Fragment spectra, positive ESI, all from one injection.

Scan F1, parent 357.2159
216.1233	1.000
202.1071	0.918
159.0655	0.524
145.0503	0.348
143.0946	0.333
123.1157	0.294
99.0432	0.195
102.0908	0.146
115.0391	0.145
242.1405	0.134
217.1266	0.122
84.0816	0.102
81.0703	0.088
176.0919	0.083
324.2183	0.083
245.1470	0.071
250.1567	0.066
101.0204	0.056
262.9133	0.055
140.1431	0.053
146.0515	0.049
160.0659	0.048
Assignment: Likely magnesium adduct ion: MgC17H34N2O2Cl+. Estimated probability 0.51. Eluted at 3.4 min.

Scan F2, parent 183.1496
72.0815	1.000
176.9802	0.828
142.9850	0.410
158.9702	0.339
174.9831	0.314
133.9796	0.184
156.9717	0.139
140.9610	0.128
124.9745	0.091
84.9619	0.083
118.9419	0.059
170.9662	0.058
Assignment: Tentative composition C10H19N2O+. Some main peaks are unassigned, so the spectrum may be mixed. Eluted at 3.6 min.

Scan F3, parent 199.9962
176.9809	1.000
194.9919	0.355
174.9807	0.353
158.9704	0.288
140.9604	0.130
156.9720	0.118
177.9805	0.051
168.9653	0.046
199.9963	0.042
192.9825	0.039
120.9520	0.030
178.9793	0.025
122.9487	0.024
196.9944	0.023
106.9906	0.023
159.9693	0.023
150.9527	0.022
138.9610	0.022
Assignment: Likely inorganic or metal-containing ion. Estimated probability 0.80. Eluted at 3.7 min.

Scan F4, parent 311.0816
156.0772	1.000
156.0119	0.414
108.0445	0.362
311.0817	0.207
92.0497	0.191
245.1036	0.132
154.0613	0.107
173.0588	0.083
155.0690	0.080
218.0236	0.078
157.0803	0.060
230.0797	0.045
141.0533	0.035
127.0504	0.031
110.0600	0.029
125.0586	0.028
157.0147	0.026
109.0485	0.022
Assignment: [M+H]+ of C12H14N4O4S, probably Sulfadimethoxine, COc1cc(NS(=O)(=O)c2ccc(N)cc2)nc(OC)n1. Estimated probability 0.79. Eluted at 3.8 min.
Peaks:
- 311.0817 = C12H15N4O4S+ precursor
- 245.1036 = C12H13N4O2+ (H2O2S lost)
- 218.0236 = C6H8N3O4S+ (piece *S(=O)(=O)Nc1cc(OC)nc(OC)n1)
- 156.0772 = C6H10N3O2+ (piece *Nc1cc(OC)nc(OC)n1)
- 156.0119 = C6H6NO2S+ (piece *S(=O)(=O)c1ccc(N)cc1)
- 154.0613 = C6H8N3O2+ (piece *Nc1cc(OC)nc(OC)n1)
- 108.0445 = C6H6NO+
- 92.0497 = C6H6N+ (piece *c1ccc(N)cc1)
Possible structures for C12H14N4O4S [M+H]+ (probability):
- 79% Sulfadimethoxine, COc1cc(NS(=O)(=O)c2ccc(N)cc2)nc(OC)n1
- 9% sulphamoprine, COc1cc(OC)nc(NS(=O)(=O)c2ccc(N)cc2)n1
- 5% Sulfadoxine, COc1ncnc(NS(=O)(=O)c2ccc(N)cc2)c1OC
- 7% other

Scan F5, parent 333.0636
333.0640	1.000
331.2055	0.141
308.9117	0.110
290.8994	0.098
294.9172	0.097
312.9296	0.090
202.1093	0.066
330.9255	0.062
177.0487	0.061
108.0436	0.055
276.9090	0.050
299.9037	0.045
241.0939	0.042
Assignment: The ion is C12H14N4NaO4S+. This scan alone may not settle the call. Eluted at 3.8 min.

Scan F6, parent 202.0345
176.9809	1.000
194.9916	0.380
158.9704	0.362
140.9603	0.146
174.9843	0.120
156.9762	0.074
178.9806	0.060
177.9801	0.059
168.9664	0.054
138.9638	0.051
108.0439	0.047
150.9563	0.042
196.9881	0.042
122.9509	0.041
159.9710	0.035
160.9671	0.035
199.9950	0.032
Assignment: Likely inorganic or metal-containing ion. Estimated probability 0.80. Eluted at 3.8 min.

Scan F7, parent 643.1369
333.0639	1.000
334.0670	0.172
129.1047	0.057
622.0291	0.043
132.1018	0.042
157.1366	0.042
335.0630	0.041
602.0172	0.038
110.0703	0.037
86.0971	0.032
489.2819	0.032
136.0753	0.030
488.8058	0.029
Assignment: Tentative composition C24H28N8NaO8S2+. Estimated probability 0.79. Eluted at 3.9 min.
Peaks:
- 132.1018 = C6H14NO2+

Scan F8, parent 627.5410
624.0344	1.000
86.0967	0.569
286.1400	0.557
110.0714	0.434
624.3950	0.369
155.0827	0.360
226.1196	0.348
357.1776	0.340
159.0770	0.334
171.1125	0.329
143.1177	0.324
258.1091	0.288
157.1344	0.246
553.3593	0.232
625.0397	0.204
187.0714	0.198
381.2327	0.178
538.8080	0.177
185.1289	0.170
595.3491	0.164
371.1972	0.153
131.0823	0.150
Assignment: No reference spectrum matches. No confident formula. By mass alone: 159.0770 C6H11N2O3+, 110.0714 C5H8N3+, 86.0967 C5H12N+. Possible markers: 110.0714 (histidine immonium), 86.0967 (leucine or isoleucine immonium). Eluted at 3.9 min.

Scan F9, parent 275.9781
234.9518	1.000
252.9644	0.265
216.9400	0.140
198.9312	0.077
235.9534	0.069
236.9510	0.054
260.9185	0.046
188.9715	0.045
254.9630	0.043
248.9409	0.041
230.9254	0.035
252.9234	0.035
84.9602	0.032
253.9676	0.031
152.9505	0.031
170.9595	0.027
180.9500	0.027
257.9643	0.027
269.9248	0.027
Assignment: Likely inorganic or metal-containing ion. Estimated probability 0.80. Eluted at 4.0 min.

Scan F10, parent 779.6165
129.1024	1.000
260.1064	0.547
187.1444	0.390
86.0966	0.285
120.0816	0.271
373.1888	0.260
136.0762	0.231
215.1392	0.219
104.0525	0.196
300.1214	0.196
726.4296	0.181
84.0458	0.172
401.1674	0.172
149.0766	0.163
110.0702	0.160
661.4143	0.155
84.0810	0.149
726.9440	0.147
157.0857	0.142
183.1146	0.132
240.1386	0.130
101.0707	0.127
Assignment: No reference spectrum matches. No confident formula. By mass alone: 136.0762 C8H10NO+, 129.1024 C6H13N2O+, 120.0816 C8H10N+, 101.0707 C4H9N2O+, 86.0966 C5H12N+, 84.0810 C5H10N+. Possible markers: 136.0762 (tyrosine immonium), 120.0816 (phenylalanine immonium), 86.0966 (leucine or isoleucine immonium). Eluted at 4.0 min.

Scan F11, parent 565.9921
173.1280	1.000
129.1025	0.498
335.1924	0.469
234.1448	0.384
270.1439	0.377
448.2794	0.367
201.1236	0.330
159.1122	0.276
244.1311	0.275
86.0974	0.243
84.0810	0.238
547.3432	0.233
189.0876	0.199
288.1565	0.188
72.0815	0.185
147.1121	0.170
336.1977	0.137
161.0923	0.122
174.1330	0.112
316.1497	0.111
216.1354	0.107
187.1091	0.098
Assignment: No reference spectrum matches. No confident formula. By mass alone: 161.0923 C6H13N2O3+, 129.1025 C6H13N2O+, 84.0810 C5H10N+, 72.0815 C4H10N+. Possible markers: 84.0810 (lysine or pipecolate immonium). Eluted at 4.1 min.

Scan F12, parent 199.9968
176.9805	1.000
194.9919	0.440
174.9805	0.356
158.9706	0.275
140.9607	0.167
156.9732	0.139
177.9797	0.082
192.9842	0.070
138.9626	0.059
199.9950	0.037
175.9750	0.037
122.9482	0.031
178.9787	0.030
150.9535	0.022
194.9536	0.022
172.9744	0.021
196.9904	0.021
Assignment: Likely inorganic or metal-containing ion. Estimated probability 0.80. Eluted at 4.3 min.

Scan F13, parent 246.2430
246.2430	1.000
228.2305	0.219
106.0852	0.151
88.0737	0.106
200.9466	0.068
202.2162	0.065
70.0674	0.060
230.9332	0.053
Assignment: C14H32NO2+; most likely C14H31NO2 as [M+H]+. No structure assigned. Eluted at 4.5 min.

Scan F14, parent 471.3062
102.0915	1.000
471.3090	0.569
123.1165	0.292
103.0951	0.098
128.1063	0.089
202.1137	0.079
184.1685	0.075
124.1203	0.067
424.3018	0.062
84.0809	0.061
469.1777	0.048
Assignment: Tentative composition C24H43N2O7+. This scan alone may not settle the call. Estimated probability 0.70. Eluted at 4.6 min.
Peaks:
- 471.3090 = C24H43N2O7+ precursor
- 128.1063 = C7H14NO+
- 123.1165 = C9H15+
- 102.0915 = C5H12NO+
- 84.0809 = C5H10N+

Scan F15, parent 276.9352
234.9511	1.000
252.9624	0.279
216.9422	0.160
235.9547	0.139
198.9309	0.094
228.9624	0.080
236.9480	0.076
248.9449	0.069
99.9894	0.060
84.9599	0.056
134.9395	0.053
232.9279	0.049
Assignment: Likely inorganic or metal-containing ion. Estimated probability 0.80. Eluted at 4.6 min.

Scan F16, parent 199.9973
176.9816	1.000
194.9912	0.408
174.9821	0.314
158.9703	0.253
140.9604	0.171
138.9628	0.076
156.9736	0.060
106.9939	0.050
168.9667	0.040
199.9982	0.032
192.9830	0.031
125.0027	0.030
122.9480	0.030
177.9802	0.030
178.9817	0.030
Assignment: Likely inorganic or metal-containing ion. Estimated probability 0.80. Eluted at 4.8 min.

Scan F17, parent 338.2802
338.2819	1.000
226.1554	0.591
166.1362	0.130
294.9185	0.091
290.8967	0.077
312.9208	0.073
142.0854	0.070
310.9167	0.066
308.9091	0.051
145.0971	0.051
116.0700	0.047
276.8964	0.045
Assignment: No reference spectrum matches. Tentative formulas, best first: C19H36N3O2+ (score 0.19, explains 36%). By mass alone: 145.0971 C6H13N2O2+, 116.0700 C5H10NO2+. Eluted at 5.0 min.

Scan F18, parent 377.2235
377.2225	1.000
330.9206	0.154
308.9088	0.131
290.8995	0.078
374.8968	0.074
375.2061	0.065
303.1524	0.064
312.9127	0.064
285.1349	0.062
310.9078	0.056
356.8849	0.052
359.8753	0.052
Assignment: Tentative composition C24H29N2O2+. This scan alone may not settle the call. Eluted at 5.0 min.

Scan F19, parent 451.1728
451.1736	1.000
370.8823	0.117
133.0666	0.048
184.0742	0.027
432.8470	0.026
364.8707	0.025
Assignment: The ion is C24H28NaO7+. This ion alone may not settle the call. Eluted at 5.2 min.

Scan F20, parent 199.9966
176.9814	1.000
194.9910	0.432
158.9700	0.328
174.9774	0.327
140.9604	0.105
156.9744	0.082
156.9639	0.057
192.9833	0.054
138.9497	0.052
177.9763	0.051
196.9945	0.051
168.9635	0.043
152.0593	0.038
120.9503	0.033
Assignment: Likely inorganic or metal-containing ion. Estimated probability 0.80. Eluted at 5.3 min.

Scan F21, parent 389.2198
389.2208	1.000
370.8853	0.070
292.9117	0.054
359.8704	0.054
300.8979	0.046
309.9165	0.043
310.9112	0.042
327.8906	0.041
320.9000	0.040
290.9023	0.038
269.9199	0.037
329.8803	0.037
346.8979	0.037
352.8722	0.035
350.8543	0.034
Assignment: Tentative composition C23H30N2NaO2+. This scan alone may not settle the call. Eluted at 5.4 min.

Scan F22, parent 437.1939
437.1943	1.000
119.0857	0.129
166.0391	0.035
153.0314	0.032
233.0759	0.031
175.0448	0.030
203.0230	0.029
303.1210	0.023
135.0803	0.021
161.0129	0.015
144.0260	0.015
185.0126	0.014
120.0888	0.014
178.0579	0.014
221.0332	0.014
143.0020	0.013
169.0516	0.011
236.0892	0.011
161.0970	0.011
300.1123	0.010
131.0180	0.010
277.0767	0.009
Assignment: [M+Na]+ of C24H30O6; a weak lead is Dimethyldibenzylidene sorbitol, Cc1ccc(C2OC3COC(c4ccc(C)c(C)c4)OC3C(C(O)CO)O2)cc1C or something close to it. Estimated probability 0.55. Eluted at 5.7 min.
Peaks:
- 437.1943 = C24H30NaO6+ precursor
- 303.1210 = C15H20NaO5+ (C9H10O lost)
- 166.0391 = C10H7NaO+•
- 161.0970 = C11H13O+
- 153.0314 = C9H6NaO+
- 135.0803 = C9H11O+
- 119.0857 = C9H11+
Possible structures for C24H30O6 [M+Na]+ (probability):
- 19% Dimethyldibenzylidene sorbitol, Cc1ccc(C2OC3COC(c4ccc(C)c(C)c4)OC3C(C(O)CO)O2)cc1C
- 6% Cc1ccc(C2OCC(C3OC(c4ccc(C)c(C)c4)OC3C(O)CO)O2)cc1C
- 5% Cc1ccc(C2OC3COC(c4ccc(C)cc4C)OC3C(C(O)CO)O2)c(C)c1
- 5% Cc1cc(C)cc(C2OC3COC(c4cc(C)cc(C)c4)OC3C(C(O)CO)O2)c1
- 5% CCc1ccc(C2OC3COC(c4ccc(CC)cc4)OC3C(C(O)CO)O2)cc1
- 60% other

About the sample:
Organism or sample type: Mus musculus
Instrument: impact
Preparation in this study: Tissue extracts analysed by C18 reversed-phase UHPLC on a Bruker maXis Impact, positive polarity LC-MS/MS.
Run details: treatment: Candida colonization; method: C18 RP-UHPLC positive maXis Impact; material: vagina
